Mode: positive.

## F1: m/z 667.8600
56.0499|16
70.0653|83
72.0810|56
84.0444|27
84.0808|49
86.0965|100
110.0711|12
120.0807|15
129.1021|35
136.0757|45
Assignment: Low-mass fragments fit 136.0757 C8H10NO+, 129.1021 C6H13N2O+, 120.0807 C8H10N+, 110.0711 C5H8N3+, 86.0965 C5H12N+, 84.0808 C5H10N+, 84.0444 C4H6NO+, 72.0810 C4H10N+, 70.0653 C4H8N+, 56.0499 C3H6N+. Often a marker: 136.0757 (tyrosine immonium), 86.0965 (leucine or isoleucine immonium), 84.0808 (lysine or pipecolate immonium); isomers are possible. RT = 257 s

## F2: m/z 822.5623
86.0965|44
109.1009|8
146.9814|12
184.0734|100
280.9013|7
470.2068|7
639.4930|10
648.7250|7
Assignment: Low-mass fragments fit 109.1009 C8H13+, 86.0965 C5H12N+. RT = 537 s

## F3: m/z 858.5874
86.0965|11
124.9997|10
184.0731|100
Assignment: Tentative composition C46H85NO11P+. Class: Glycerophospholipids. Confidence 0.80. RT = 516 s.
Fragment ions: 86.0965: C5H12N+; 124.9997: C2H6O4P+; 184.0731: C5H15NO4P+

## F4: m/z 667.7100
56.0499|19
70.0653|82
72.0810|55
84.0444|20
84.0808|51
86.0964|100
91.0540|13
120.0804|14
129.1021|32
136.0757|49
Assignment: Low-mass fragments fit 136.0757 C8H10NO+, 129.1021 C6H13N2O+, 120.0804 C8H10N+, 91.0540 C7H7+, 86.0964 C5H12N+, 84.0808 C5H10N+, 84.0444 C4H6NO+, 72.0810 C4H10N+, 70.0653 C4H8N+, 56.0499 C3H6N+. Often a marker: 136.0757 (tyrosine immonium), 86.0964 (leucine or isoleucine immonium), 84.0808 (lysine or pipecolate immonium); isomers are possible. RT = 255 s

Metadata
Organism or sample type: Mus musculus
MS platform: Q Exactive
Preparation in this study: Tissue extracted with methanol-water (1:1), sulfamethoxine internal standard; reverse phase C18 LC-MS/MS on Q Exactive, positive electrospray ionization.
Sex: female
Extract: methanol-water (1:1)
Method: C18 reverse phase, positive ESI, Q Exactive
Material: uterus
Dataset: ABX 3D Mouse Plates 17-21
